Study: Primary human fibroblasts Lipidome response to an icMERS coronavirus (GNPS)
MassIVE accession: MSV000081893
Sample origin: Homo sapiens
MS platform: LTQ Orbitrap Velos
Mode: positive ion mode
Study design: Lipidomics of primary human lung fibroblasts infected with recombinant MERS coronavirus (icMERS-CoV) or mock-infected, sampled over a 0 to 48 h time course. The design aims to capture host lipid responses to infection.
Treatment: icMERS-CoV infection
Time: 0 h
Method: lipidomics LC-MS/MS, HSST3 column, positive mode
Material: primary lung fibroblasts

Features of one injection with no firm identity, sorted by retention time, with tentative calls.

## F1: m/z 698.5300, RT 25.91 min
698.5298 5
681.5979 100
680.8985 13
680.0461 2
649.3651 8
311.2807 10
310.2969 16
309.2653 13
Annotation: Tentative composition C36H74NO11+. The selected precursor is its M+2 isotope peak.

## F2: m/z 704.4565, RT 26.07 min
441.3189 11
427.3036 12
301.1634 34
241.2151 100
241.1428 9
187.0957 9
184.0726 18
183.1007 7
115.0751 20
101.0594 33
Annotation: C36H66NO12+; most likely C36H62O12 as [M+NH4]+. No structure assigned. Estimated probability 0.83.
Peak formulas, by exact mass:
  441.3189 C25H45O6+
  427.3036 C24H43O6+
  301.1634 C15H25O6+
  241.2151 C15H29O2+
  241.1428 C13H21O4+
  187.0957 C9H15O4+
  183.1007 C10H15O3+
  115.0751 C6H11O2+
  101.0594 C5H9O2+

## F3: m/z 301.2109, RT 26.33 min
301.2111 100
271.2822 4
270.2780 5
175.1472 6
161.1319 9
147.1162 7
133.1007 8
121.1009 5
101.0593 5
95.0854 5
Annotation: Ranked ion formulas (unconfirmed): C15H29N2O4+ (score 0.11, explains 81%). Fragments with one fitting formula: 161.1319 C12H17+, 147.1162 C11H15+, 133.1007 C10H13+, 121.1009 C9H13+, 95.0854 C7H11+.

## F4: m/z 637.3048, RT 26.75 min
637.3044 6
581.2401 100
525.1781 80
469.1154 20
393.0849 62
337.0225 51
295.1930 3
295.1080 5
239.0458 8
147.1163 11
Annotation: Tentative composition C33H51O8P2+. Estimated probability 0.58.
Ranked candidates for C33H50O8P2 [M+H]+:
  0.28 CC(C)(C)c1ccc(OP2(=O)OCC3(CO2)COP(=O)(Oc2ccc(C(C)(C)C)cc2C(C)(C)C)OC3)c(C(C)(C)C)c1
  0.72 not listed
Peak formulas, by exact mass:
  637.3044 C33H51O8P2+ (precursor)
  581.2401 C29H43O8P2+ (loss of C4H8)
  525.1781 C25H35O8P2+
  469.1154 C21H27O8P2+
  393.0849 C15H23O8P2+
  147.1163 C11H15+

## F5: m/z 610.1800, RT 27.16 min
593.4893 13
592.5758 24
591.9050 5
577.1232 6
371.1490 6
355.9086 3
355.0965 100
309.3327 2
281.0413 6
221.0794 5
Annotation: Reads as siloxane background ion. This scan alone may not settle the call. Estimated probability 0.93.

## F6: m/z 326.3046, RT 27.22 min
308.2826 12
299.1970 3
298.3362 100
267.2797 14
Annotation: Composition C20H40NO2+; not identified further. Much of the strong signal is not assigned to this ion.

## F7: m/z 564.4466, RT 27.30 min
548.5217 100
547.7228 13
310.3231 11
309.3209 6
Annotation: Composition C30H62NO8+; not identified further. This scan alone may not settle the call. Much of the strong signal is not assigned to this ion.

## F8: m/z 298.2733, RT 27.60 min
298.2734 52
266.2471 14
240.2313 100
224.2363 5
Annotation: C18H36NO2+; most likely C18H35NO2 as [M+H]+. No structure assigned. Estimated probability 0.71.
Peak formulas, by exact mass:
  298.2734 C18H36NO2+ (precursor)
  266.2471 C17H32NO+ (loss of CH4O)
  240.2313 C15H30NO+ (loss of C3H6O)
  224.2363 C15H30N+ (loss of C3H6O2)

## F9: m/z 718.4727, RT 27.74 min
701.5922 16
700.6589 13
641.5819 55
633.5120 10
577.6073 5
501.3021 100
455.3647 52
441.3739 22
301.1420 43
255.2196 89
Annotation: Tentative composition C37H68NO12+. This scan alone may not settle the call. Estimated probability 0.72.
Peak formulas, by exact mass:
  501.3021 C26H45O9+
  301.1420 C18H21O4+

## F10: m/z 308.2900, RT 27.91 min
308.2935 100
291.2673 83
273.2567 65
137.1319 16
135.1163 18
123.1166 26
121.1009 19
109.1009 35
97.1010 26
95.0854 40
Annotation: Fragments with one fitting formula: 97.1010 C7H13+, 95.0854 C7H11+.

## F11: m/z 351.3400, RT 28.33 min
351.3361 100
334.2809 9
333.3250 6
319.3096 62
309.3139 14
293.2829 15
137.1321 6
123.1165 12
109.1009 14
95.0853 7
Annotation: Fragments with one fitting formula: 137.1321 C10H17+, 123.1165 C9H15+, 109.1009 C8H13+, 95.0853 C7H11+.

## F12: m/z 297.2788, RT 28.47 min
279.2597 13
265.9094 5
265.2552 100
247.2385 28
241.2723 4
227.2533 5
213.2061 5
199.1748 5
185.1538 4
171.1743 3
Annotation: Tentative composition C19H37O2+.

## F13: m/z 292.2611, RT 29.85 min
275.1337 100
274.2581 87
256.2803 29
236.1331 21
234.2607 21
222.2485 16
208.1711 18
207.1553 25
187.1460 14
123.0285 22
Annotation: No annotation.

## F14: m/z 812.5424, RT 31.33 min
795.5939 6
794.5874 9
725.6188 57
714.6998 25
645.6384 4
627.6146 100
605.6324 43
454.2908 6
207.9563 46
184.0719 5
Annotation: Tentative composition C44H79NO10P+. Much of the strong signal is not assigned to this ion.

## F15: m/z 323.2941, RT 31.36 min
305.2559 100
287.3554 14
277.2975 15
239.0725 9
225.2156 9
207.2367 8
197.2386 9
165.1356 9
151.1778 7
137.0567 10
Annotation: Composition C21H39O2+; not identified further. This scan alone may not settle the call. Much of the strong signal is not assigned to this ion.

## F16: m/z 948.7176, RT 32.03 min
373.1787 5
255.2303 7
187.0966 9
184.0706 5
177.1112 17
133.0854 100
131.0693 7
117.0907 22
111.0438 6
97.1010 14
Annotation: C48H102NO16+; most likely C48H98O16 as [M+NH4]+. No structure assigned. Likely class: Organooxygen compounds. Estimated probability 0.89.
Ranked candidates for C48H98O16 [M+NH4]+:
  0.30 CCCCCCCCCCCCCCCCCCOCCOCCOCCOCCOCCOCCOCCOCCOCCOCCOCCOCCOCCOCCOCCO
  0.70 not listed
Peak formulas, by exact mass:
  373.1787 C25H25O3+
  255.2303 C16H31O2+
  187.0966 C9H15O4+
  177.1112 C8H17O4+
  133.0854 C6H13O3+
  131.0693 C6H11O3+
  117.0907 C6H13O2+
  111.0438 C6H7O2+
  97.1010 C7H13+

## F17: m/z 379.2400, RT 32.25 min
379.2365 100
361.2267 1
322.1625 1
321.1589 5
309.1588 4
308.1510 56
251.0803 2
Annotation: Tentatively 1,4-bis(pentylamino)anthracene-9,10-dione, CCCCCNc1ccc(NCCCCC)c2c1C(=O)c1ccccc1C2=O or a related isomer (C24H30N2O2, [M+H]+). Estimated probability 0.53.
Ranked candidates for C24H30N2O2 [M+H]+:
  0.30 1,4-bis(pentylamino)anthracene-9,10-dione, CCCCCNc1ccc(NCCCCC)c2c1C(=O)c1ccccc1C2=O
  0.05 1,4-bis(3-methylbutylamino)anthracene-9,10-dione, CC(C)CCNc1ccc(NCCC(C)C)c2c1C(=O)c1ccccc1C2=O
  0.04 1,4-bis(2-methylbutylamino)anthracene-9,10-dione, CCC(C)CNc1ccc(NCC(C)CC)c2c1C(=O)c1ccccc1C2=O
  0.03 1,5-bis(pentylamino)anthracene-9,10-dione, CCCCCNc1cccc2c1C(=O)c1cccc(NCCCCC)c1C2=O
  0.58 not listed
Peak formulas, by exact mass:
  379.2365 C24H31N2O2+ (precursor)
  321.1589 C20H21N2O2+ (loss of C4H10)
  309.1588 C19H21N2O2+ (loss of C5H10)

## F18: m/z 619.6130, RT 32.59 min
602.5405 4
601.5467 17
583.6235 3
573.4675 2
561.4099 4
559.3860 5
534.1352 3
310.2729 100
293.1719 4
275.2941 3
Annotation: Ranked ion formulas (unconfirmed): C40H79N2O2+ (score 0.19, explains 35%).

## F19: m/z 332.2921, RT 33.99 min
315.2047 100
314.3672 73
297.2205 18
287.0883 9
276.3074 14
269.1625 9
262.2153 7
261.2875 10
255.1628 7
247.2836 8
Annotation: Tentative composition C22H38NO+. This scan alone may not settle the call.

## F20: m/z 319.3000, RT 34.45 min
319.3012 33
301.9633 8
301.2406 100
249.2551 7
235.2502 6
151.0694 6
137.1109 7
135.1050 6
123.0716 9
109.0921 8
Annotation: Tentative composition C22H39O+. This scan alone may not settle the call. Much of the strong signal is not assigned to this ion.

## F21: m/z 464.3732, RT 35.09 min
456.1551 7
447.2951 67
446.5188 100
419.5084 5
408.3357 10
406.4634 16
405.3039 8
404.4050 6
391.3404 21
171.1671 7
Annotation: Tentative composition C28H50NO4+. This scan alone may not settle the call.

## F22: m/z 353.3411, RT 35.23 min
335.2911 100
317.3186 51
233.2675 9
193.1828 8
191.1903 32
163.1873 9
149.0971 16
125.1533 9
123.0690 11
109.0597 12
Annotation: Composition C23H45O2+; not identified further. This scan alone may not settle the call. Much of the strong signal is not assigned to this ion.

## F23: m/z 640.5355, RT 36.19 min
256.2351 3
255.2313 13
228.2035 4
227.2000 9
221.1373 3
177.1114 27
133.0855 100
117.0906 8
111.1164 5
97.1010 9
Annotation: Tentatively CCCCCCCCCCCCCCCCCCOCCOCCOCCOCCOCCOCCOCCOCCO or a related isomer (C34H70O9, [M+NH4]+). Likely class: Organooxygen compounds. Estimated probability 0.51.
Ranked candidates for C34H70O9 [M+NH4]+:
  0.39 CCCCCCCCCCCCCCCCCCOCCOCCOCCOCCOCCOCCOCCOCCO
  0.61 not listed
Peak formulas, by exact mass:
  255.2313 C16H31O2+
  227.2000 C14H27O2+
  117.0906 C6H13O2+
  111.1164 C8H15+
  97.1010 C7H13+

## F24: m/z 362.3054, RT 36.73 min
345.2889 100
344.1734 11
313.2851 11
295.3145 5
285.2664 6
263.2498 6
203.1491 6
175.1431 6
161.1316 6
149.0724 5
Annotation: Composition C23H40NO2+; not identified further. This scan alone may not settle the call. Much of the strong signal is not assigned to this ion.

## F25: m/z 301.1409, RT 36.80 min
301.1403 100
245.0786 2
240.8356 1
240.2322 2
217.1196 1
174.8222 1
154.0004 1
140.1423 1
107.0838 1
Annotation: Composition C16H22NaO4+; not identified further. This ion alone may not settle the call.

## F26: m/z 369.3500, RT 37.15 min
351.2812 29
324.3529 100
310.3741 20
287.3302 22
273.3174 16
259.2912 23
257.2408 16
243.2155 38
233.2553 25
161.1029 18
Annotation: Composition C27H45+; not identified further. This scan alone may not settle the call.

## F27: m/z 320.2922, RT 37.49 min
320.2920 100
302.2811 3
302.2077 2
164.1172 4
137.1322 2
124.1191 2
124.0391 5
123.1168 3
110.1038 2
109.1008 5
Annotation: Mass differences fit H2O to 302.2811. Fragments with one fitting formula: 137.1322 C10H17+, 123.1168 C9H15+, 109.1008 C8H13+.

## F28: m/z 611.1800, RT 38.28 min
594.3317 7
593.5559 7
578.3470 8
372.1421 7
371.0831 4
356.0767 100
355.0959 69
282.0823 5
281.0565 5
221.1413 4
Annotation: Reads as siloxane background ion. This scan alone may not settle the call. Estimated probability 0.93.

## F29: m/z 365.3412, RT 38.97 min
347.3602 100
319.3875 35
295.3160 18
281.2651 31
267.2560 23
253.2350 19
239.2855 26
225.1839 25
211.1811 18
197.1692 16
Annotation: Composition C24H45O2+; not identified further. This scan alone may not settle the call. Much of the strong signal is not assigned to this ion.

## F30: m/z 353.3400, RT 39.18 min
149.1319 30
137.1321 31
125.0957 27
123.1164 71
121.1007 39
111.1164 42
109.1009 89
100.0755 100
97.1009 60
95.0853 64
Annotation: C23H45O2+; most likely C23H44O2 as [M+H]+. No structure assigned. Estimated probability 0.87.
Peak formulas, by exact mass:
  149.1319 C11H17+
  137.1321 C10H17+
  125.0957 C8H13O+
  123.1164 C9H15+
  121.1007 C9H13+
  111.1164 C8H15+
  109.1009 C8H13+
  97.1009 C7H13+
  95.0853 C7H11+

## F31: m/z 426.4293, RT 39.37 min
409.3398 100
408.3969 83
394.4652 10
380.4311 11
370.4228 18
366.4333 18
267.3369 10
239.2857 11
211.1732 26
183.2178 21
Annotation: Composition C27H56NO2+; not identified further. This scan alone may not settle the call.

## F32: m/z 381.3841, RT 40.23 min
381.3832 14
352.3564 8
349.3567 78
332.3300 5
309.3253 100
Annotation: Ranked ion formulas (unconfirmed): C24H49N2O+ (score 0.62, explains 100%). Top candidate: [M+H]+ of C24H48N2O. If C24H49N2O+: fragment formulas: 352.3564 C23H46NO+, 349.3567 C23H45N2+, 332.3300 C23H42N+, 309.3253 C20H41N2+. Mass differences fit CH4O to 349.3567.

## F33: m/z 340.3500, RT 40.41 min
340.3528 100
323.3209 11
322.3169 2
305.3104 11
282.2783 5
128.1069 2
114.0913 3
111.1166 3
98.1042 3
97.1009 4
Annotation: Fragments with one fitting formula: 111.1166 C8H15+, 97.1009 C7H13+.

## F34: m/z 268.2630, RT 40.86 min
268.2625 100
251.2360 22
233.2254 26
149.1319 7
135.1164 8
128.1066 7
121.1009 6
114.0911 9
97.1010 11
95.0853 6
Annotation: A weak lead: FA 17:1 amide, C17H33NO, [M+H]+. Estimated probability 0.62.
Peak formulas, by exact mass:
  268.2625 C17H34NO+ (precursor)
  251.2360 C17H31O+ (loss of NH3)
  233.2254 C17H29+ (loss of H2O + NH3)
  135.1164 C10H15+
  128.1066 C7H14NO+
  121.1009 C9H13+
  114.0911 C6H12NO+
  97.1010 C7H13+
  95.0853 C7H11+
